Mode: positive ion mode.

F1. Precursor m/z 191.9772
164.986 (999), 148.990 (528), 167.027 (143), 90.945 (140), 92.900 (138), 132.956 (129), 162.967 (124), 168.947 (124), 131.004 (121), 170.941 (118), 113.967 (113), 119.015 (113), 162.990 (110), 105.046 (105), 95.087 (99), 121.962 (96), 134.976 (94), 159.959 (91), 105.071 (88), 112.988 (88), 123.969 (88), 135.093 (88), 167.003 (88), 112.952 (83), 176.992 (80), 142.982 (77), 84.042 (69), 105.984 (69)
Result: Reads as inorganic or metal-containing ion. Confidence 0.65. It comes off at 900 s.

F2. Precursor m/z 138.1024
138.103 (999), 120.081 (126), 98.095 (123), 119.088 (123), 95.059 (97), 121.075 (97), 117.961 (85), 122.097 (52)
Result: Ion C7H12N3+, likely [M+H]+ of C7H11N3; structure open. It comes off at 757 s.

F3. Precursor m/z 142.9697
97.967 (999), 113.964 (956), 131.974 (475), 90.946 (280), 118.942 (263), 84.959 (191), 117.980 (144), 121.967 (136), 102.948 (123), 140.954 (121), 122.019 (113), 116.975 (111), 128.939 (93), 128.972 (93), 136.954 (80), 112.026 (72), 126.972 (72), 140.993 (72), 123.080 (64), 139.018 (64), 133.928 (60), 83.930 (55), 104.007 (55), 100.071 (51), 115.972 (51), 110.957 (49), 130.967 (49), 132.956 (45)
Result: Reads as inorganic or metal-containing ion. Confidence 0.80. It comes off at 898 s.

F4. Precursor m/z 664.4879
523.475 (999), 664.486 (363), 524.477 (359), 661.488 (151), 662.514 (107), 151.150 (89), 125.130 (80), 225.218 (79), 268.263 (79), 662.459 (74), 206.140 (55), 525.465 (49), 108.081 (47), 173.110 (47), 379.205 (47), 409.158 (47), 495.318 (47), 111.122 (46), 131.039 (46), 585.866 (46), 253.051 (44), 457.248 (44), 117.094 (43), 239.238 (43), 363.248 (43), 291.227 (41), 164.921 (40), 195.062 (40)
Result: The ion is C35H71NO8P+. A better scan would help confirm this. Confidence 0.91. It comes off at 757 s.
Peak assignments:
m/z 664.486 precursor
m/z 523.475 C33H63O4+
m/z 268.263 C17H34NO+
m/z 239.238 C16H31O+
m/z 108.081 C7H10N+

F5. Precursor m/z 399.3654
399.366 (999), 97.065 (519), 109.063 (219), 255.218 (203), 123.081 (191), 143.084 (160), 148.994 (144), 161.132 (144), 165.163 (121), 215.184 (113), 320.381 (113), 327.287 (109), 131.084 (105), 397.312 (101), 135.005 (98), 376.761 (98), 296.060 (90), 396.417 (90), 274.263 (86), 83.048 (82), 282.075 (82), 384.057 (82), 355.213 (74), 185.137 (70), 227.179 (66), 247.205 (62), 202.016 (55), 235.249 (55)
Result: Low-mass fragments fit 165.163 C12H21+, 161.132 C12H17+. It comes off at 798 s.

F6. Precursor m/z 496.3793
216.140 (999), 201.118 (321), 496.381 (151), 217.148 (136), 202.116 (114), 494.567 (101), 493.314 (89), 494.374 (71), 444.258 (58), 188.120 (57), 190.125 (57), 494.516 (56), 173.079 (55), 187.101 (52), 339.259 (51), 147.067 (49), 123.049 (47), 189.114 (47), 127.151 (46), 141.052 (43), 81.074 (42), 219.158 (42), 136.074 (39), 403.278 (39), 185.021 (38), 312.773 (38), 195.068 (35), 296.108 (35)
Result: Best ion formula, uncertain: C32H50NO3+. A better scan would help confirm this. It comes off at 738 s.

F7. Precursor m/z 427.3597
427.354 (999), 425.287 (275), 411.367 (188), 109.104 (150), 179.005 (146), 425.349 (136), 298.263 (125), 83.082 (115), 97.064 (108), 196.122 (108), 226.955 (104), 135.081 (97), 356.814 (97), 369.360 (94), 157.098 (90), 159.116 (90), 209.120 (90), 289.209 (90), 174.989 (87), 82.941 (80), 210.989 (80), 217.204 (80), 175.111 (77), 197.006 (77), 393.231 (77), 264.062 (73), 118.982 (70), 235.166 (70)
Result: Low-mass fragments fit 159.116 C12H15+. It comes off at 693 s.

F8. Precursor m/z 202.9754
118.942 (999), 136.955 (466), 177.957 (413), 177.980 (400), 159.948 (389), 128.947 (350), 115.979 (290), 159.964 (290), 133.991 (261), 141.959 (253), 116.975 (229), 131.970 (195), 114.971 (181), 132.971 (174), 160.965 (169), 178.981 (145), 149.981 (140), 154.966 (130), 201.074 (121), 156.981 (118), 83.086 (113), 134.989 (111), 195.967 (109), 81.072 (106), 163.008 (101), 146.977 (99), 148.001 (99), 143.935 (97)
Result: Reads as inorganic or metal-containing ion. Confidence 0.65. It comes off at 898 s.

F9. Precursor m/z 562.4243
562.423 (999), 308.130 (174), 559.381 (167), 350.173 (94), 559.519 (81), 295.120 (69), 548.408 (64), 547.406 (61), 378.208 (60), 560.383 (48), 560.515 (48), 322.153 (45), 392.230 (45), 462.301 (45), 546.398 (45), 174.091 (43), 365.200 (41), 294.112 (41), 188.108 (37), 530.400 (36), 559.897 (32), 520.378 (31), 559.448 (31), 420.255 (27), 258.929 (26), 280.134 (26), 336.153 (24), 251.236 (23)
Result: Losses from the precursor: CH4O to 530.400, C3H6 to 520.378. It comes off at 764 s.

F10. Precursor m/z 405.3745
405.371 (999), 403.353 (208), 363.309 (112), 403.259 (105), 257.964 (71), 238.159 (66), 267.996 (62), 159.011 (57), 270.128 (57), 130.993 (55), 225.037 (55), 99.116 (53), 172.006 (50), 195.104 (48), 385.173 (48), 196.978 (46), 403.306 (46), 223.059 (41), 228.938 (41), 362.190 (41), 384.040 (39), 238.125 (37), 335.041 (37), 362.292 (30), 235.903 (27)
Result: Best ion formula, uncertain: C27H49O2+. A better scan would help confirm this. It comes off at 768 s.

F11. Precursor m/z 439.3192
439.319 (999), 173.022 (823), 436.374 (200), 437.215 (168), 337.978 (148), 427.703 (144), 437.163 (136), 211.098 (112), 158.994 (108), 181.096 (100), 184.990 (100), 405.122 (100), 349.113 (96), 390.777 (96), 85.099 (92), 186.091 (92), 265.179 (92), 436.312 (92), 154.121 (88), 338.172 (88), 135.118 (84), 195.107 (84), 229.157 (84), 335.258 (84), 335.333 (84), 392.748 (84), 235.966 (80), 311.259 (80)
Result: Best ion formula, uncertain: C27H44NaO3+. It comes off at 760 s.

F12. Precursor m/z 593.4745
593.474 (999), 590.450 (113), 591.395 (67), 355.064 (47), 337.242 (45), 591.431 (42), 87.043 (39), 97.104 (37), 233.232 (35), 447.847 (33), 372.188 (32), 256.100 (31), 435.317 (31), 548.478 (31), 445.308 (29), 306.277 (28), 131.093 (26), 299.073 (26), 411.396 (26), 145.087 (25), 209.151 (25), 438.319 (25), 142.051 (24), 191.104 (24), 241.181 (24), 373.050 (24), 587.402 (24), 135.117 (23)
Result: Low-mass fragments fit 145.087 C7H13O3+, 142.051 C6H8NO3+, 135.117 C10H15+. It comes off at 681 s.

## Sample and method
Sample origin: Mus musculus
MS platform: maXis
Material: feces
Strain: C57Bl/6
Treatment: normal chow diet
Extract: ethanol-water (9:1)
Health: NASH, CD8KO
Genotype: Cd8a knockout
Time: 6 months
Antibiotics: none
Method: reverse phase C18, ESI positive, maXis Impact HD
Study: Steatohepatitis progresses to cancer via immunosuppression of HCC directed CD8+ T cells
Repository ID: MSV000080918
